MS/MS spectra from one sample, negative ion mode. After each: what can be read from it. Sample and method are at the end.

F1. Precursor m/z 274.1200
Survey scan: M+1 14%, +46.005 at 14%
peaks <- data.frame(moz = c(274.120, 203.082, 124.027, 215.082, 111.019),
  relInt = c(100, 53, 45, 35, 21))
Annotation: [M-H]- of C14H17N3O3; probably Cyclo(S-Phe-S-Gln), NC(=O)CCC1NC(=O)C(Cc2ccccc2)NC1=O or a near isomer. Estimated probability 0.71. RT = 1.1 min CE 57.
Candidates for C14H17N3O3 [M-H]-, with the chance of each: Cyclo(S-Phe-S-Gln), NC(=O)CCC1NC(=O)C(Cc2ccccc2)NC1=O, p=0.71 | other, p=0.29
Assigned peaks: 111.019 C4H3N2O2- | 203.082 C11H11N2O2- (loss of C3H5NO) | 215.082 C12H11N2O2- (loss of C2H5NO) | 274.120 precursor

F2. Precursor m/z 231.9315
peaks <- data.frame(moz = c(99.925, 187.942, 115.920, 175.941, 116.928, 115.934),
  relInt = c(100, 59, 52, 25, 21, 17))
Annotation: Likely inorganic or metal-containing ion. Estimated probability 0.80. RT = 1.1 min CE 57.

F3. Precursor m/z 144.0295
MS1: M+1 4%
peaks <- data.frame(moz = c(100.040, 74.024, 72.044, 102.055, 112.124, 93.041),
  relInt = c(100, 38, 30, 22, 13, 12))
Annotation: Ion C5H6NO4-, likely [M-H]- of C5H7NO4; structure open. Estimated probability 0.87. RT = 0.9 min CE 57.
Candidates for C5H7NO4 [M-H]-, with the chance of each: 2-(2-oxopropanoylamino)acetic acid, CC(=O)C(=O)NCC(=O)O, p=0.18 | 2-(oxaldehydoylamino)propanoic acid, CC(NC(=O)C=O)C(=O)O, p=0.04 | other, p=0.78
Assigned peaks: 72.044 C3H6NO- (loss of C2O3) | 74.024 C2H4NO2- (loss of C3H2O2) | 100.040 C4H6NO2- (loss of CO2)

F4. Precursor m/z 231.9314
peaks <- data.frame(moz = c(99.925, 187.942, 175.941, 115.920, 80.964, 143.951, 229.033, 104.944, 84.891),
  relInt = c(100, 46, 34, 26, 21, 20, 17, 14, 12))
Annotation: Likely inorganic or metal-containing ion. Estimated probability 0.80. RT = 1.1 min CE 57.

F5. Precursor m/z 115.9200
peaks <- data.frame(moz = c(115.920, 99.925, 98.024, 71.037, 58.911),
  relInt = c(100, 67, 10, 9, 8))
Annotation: Likely inorganic or metal-containing ion. Estimated probability 0.65. The spectrum may be mixed. RT = 1.1 min CE 57.

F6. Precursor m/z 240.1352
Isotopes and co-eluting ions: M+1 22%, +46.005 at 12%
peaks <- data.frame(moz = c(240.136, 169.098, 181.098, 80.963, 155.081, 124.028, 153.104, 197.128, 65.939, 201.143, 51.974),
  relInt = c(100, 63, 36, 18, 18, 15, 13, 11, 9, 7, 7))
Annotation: Tentatively CC(C)CC1NC(=O)C(CCC(N)=O)NC1=O or a related isomer (C11H19N3O3, [M-H]-). Estimated probability 0.52. RT = 1.0 min CE 57.
Candidates for C11H19N3O3 [M-H]-, with the chance of each: CC(C)CC1NC(=O)C(CCC(N)=O)NC1=O, p=0.52 | 3-(5-butan-2-yl-3,6-dioxopiperazin-2-yl)propanamide, CCC(C)C1NC(=O)C(CCC(N)=O)NC1=O (in silico), p=0.03 | other, p=0.45
Assigned peaks: 153.104 C8H13N2O- (loss of C3H5NO2) | 155.081 C7H11N2O2- (loss of C4H7NO) | 169.098 C8H13N2O2- (loss of C3H5NO) | 181.098 C9H13N2O2- (loss of C2H5NO) | 197.128 C10H17N2O2- (loss of HNCO) | 240.136 precursor

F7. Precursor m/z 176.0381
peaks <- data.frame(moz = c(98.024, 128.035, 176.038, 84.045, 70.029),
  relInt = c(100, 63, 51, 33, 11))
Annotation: [M-H]- of C6H11NO3S, probably N-formyl-l-methionine, CSCCC(NC=O)C(=O)O. Estimated probability 0.74. RT = 1.0 min CE 57.
Candidates for C6H11NO3S [M-H]-, with the chance of each: N-formyl-l-methionine, CSCCC(NC=O)C(=O)O, p=0.74 | other, p=0.26
Assigned peaks: 70.029 C3H4NO- | 84.045 C4H6NO- (loss of C2H4O2S) | 98.024 C4H4NO2- (loss of C2H6OS) | 128.035 C5H6NO3- (loss of CH4S) | 176.038 precursor

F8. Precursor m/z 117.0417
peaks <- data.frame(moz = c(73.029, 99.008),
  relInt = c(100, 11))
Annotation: Best ion formula, uncertain: C2H5N4O2-. This scan alone may not settle the call. Estimated probability 0.74. The spectrum may be mixed. RT = 1.1 min CE 57.
Candidates for C2H6N4O2 [M-H]-, with the chance of each: Biurea, NC(=O)NNC(N)=O, p=0.18 | other, p=0.82

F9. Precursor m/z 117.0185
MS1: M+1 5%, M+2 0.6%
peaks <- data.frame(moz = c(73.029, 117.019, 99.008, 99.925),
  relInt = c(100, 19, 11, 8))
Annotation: [M-H]- of C4H6O4, probably Succinic acid, O=C(O)CCC(=O)O. Estimated probability 0.74. RT = 1.1 min CE 57.
Candidates for C4H6O4 [M-H]-, with the chance of each: Succinic acid, O=C(O)CCC(=O)O, p=0.74 | other, p=0.26
Assigned peaks: 73.029 C3H5O2- (loss of CO2) | 99.008 C4H3O3- (loss of H2O) | 117.019 precursor

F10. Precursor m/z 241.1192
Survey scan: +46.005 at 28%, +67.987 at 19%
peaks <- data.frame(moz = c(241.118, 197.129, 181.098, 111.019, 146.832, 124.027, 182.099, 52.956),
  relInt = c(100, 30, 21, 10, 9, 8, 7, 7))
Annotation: Best ion formula, uncertain: C11H17N2O4-. Estimated probability 0.78. RT = 1.0 min CE 57.
Assigned peaks: 111.019 C4H3N2O2- | 181.098 C9H13N2O2- (loss of C2H4O2) | 197.129 C10H17N2O2- (loss of CO2) | 241.118 precursor

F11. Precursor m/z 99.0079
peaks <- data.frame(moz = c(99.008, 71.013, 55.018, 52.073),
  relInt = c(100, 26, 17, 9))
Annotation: Ion C4H3O3-, likely [M-H]- of C4H4O3; structure open. Estimated probability 0.76. RT = 1.0 min CE 57.
Candidates for C4H4O3 [M-H]-, with the chance of each: Succinic anhydride, O=C1CCC(=O)O1, p=0.37 | 1-(2,4-dioxabicyclo[1.1.0]butan-1-yl)ethanone, CC(=O)C12OC1O2, p=0.05 | 3,6-dioxabicyclo[3.1.0]hexan-2-one, O=C1OCC2OC12, p=0.04 | other, p=0.54
Assigned peaks: 55.018 C3H3O- (loss of CO2) | 71.013 C3H3O2- (loss of CO) | 99.008 precursor

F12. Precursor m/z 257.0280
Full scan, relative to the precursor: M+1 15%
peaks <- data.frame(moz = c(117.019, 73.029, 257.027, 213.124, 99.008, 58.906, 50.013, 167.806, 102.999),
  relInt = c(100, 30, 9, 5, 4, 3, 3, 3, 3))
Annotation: Best ion formula, uncertain: C10H9O8-. This scan alone may not settle the call. Estimated probability 0.69. RT = 1.0 min CE 57.
Assigned peaks: 73.029 C3H5O2- | 99.008 C4H3O3- | 117.019 C4H5O4- | 257.027 precursor

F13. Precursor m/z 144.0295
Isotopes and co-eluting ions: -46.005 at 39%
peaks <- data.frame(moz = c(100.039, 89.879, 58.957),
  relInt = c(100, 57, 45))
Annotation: Best ion formula, uncertain: C5H6NO4-. RT = 1.0 min CE 57.

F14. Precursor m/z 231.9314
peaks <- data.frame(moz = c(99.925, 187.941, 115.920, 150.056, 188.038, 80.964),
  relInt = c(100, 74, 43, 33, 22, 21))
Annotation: Likely inorganic or metal-containing ion. Estimated probability 0.80. RT = 1.0 min CE 57.

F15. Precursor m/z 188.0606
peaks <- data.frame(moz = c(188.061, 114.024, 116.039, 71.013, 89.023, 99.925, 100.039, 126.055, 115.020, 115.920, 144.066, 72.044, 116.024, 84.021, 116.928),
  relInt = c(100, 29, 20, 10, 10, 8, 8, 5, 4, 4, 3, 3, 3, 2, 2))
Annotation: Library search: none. Formula: undetermined. RT = 1.0 min CE 57.

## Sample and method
Acquired on: Thermo Q Exactive HF hybrid Orbitrap
Sample metadata: treatment: Lidocaine; medium: Brain Heart Infusion; material: bacterial growth medium; run type: medium control; dose: 20 µM; chromatography: HILIC; ACQUITY UPLC BEH Amide (150 x 2.1mm,1.7um)
Title: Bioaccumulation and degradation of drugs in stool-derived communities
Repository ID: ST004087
